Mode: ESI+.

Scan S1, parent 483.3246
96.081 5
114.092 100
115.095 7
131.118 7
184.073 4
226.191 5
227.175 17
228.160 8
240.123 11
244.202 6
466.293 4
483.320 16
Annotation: By mass alone: 114.092 C6H12NO+. Formula candidates: C26H47N2O4S+ (score 0.32, explains 75%). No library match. Eluted at 136 s.

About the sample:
Source given for the study: environmental samples
Instrument: Q Exactive
Preparation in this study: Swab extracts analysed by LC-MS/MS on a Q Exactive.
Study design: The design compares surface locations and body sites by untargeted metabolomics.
Sample: material: car surface swab
Dataset: MS Human habitat Group 3
